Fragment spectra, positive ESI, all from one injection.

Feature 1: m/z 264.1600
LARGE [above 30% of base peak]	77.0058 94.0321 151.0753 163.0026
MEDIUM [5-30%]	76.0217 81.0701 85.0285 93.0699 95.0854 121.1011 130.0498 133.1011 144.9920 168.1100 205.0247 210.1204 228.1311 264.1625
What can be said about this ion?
Ion formula probably C15H22NO3+. This spectrum alone may not be enough to confirm it. Much of the strong signal is not assigned to this ion. Retention 202 s.

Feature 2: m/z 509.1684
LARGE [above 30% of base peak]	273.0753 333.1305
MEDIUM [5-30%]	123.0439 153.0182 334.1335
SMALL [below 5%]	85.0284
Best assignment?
By mass alone: 123.0439 C7H7O2+. Ranked ion formulas (unconfirmed): C23H30N2O9P+ (100% of fragment height). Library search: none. Retention 199 s.

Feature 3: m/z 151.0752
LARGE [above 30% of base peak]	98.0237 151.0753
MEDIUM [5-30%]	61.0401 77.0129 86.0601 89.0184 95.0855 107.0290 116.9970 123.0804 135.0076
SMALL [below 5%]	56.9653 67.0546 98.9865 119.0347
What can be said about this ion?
Composition C9H11O2+; not identified further. A better scan would help confirm this. Much of the strong signal is not assigned to this ion. Retention 204 s.

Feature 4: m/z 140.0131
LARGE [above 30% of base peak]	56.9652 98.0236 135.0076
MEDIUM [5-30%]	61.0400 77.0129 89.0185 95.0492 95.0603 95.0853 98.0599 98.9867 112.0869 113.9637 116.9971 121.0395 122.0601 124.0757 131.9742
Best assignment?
No confident formula. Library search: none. Retention 208 s.

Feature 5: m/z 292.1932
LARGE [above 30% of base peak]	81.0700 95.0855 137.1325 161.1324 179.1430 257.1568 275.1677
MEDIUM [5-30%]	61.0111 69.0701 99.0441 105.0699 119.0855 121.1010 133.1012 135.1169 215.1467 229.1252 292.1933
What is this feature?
Ion C14H30NO3S+, likely [M+NH4]+ of C14H26O3S; structure open. A better scan would help confirm this. Retention 203 s.
Fragment ions: 292.1933 C14H30NO3S+ precursor | 275.1677 C14H27O3S+ (NH3 lost) | 257.1568 C14H25O2S+ (H2O + NH3 lost) | 229.1252 C12H21O2S+ (C2H9NO lost) | 215.1467 C12H23OS+ (C2H7NO2 lost) | 179.1430 C12H19O+ | 161.1324 C12H17+ | 137.1325 C10H17+ | 135.1169 C10H15+ | 133.1012 C10H13+ | 121.1010 C9H13+ | 119.0855 C9H11+ | 105.0699 C8H9+ | 99.0441 C5H7O2+ | 95.0855 C7H11+ | 81.0700 C6H9+ | 69.0701 C5H9+ | 61.0111 C2H5S+

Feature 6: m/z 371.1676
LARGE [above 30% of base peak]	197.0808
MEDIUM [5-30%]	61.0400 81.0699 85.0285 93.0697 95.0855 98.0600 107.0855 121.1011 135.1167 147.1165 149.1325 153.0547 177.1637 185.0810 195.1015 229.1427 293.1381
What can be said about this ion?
Ion formula probably C18H27O8+. Another ion of the same compound would help confirm this. Retention 201 s.
Fragment ions: 293.1381 C16H21O5+ (C2H6O3 lost) | 229.1427 C12H21O4+ | 197.0808 C10H13O4+ | 195.1015 C11H15O3+ | 185.0810 C9H13O4+ | 177.1637 C13H21+ | 153.0547 C8H9O3+ | 149.1325 C11H17+ | 147.1165 C11H15+ | 135.1167 C10H15+ | 121.1011 C9H13+ | 107.0855 C8H11+ | 95.0855 C7H11+ | 93.0697 C7H9+ | 85.0285 C4H5O2+ | 81.0699 C6H9+

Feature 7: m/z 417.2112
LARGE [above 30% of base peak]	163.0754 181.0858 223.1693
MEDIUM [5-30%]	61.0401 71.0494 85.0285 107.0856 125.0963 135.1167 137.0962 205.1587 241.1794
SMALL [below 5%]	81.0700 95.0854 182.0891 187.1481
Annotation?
Ion C20H33O9+, likely [M+H]+ of C20H32O9; structure open. Retention 200 s.
Fragment ions: 241.1794 C14H25O3+ | 223.1693 C14H23O2+ | 205.1587 C14H21O+ | 187.1481 C14H19+ | 181.0858 C10H13O3+ | 163.0754 C10H11O2+ | 137.0962 C9H13O+ | 135.1167 C10H15+ | 125.0963 C8H13O+ | 107.0856 C8H11+ | 95.0854 C7H11+ | 85.0285 C4H5O2+ | 81.0700 C6H9+ | 71.0494 C4H7O+

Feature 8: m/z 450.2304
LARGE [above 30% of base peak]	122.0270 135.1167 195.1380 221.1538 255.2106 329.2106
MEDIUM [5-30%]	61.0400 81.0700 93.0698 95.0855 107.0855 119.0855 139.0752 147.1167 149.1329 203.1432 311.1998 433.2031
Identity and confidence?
Ion formula probably C20H36NO10+. A better scan would help confirm this. Retention 208 s.
Fragment ions: 255.2106 C19H27+ | 221.1538 C14H21O2+ | 203.1432 C14H19O+ | 195.1380 C12H19O2+ | 149.1329 C11H17+ | 147.1167 C11H15+ | 139.0752 C8H11O2+ | 135.1167 C10H15+ | 119.0855 C9H11+ | 107.0855 C8H11+ | 95.0855 C7H11+ | 93.0698 C7H9+ | 81.0700 C6H9+

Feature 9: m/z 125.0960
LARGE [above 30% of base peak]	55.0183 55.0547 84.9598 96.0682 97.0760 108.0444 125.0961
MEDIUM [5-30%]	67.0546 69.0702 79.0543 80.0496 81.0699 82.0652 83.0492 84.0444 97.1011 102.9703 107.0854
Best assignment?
Composition C8H13O+; not identified further. Retention 195 s.

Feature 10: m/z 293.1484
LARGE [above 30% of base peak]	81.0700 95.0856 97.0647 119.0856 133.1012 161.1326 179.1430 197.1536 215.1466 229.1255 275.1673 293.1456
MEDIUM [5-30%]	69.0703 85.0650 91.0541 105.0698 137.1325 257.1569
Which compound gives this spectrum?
Ion formula probably C13H22N2NaO4+. A better scan would help confirm this. Retention 207 s.
Fragment ions: 293.1456 C13H22N2NaO4+ precursor | 197.1536 C12H21O2+ (CHN2NaO2 lost) | 179.1430 C12H19O+ | 161.1326 C12H17+ | 137.1325 C10H17+ | 133.1012 C10H13+ | 119.0856 C9H11+ | 105.0698 C8H9+ | 97.0647 C6H9O+ | 95.0856 C7H11+ | 91.0541 C7H7+ | 85.0650 C5H9O+ | 81.0700 C6H9+ | 69.0703 C5H9+

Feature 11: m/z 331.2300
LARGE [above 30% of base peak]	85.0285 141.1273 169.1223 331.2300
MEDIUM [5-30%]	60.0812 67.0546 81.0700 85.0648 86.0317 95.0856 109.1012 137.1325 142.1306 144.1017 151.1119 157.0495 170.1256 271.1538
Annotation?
A weak lead: CAR 10:1;O, C17H31NO5, [M+H]+. The selected precursor is its M+1 isotope peak. Retention 196 s.

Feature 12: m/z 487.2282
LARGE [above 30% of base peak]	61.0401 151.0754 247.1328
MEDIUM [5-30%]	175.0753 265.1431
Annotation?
Ranked ion formulas (unconfirmed): C22H35N2O10+ (97% of fragment height). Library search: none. Retention 204 s.

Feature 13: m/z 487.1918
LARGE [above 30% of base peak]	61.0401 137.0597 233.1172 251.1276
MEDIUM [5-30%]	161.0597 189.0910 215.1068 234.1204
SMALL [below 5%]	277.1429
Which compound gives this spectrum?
Ion formula probably C21H31N2O11+. Another ion of the same compound would help confirm this. Retention 194 s.
Fragment ions: 277.1429 C16H21O4+ | 251.1276 C14H19O4+ | 233.1172 C14H17O3+ | 215.1068 C14H15O2+ | 189.0910 C12H13O2+ | 161.0597 C10H9O2+ | 137.0597 C8H9O2+

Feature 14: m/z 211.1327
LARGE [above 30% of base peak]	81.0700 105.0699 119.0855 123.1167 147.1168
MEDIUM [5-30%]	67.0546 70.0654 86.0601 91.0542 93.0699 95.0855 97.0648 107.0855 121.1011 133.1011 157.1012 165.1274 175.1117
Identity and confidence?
Mass differences fit 2 H2O to 175.1117, CH2O2 to 165.1274, 3 H2O to 157.1012, CH2O2 + H2O to 147.1168. By mass alone: 165.1274 C11H17O+, 147.1168 C11H15+, 133.1011 C10H13+, 123.1167 C9H15+, 121.1011 C9H13+, 119.0855 C9H11+, 107.0855 C8H11+, 105.0699 C8H9+, 97.0648 C6H9O+, 95.0855 C7H11+, 93.0699 C7H9+, 91.0542 C7H7+, 81.0700 C6H9+, 67.0546 C5H7+. Possible markers: 91.0542 (benzyl or tropylium). No confident formula. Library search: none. Retention 201 s.

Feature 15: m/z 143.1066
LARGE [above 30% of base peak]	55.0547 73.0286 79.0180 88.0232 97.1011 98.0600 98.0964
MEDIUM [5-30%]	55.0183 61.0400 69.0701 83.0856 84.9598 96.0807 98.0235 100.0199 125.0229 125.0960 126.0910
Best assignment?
Ion C8H15O2+, likely [M+H]+ of C8H14O2; structure open. Much of the strong signal is not assigned to this ion. Retention 195 s.

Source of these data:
Species: Homo sapiens
Mass spectrometer: Q Exactive
Preparation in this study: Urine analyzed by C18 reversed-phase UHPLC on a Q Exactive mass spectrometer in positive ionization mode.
Sample: clinical group: healthy; material: urine; method: C18 RP-UHPLC positive mode, Q Exactive
Study: SEED Grants - - Urine
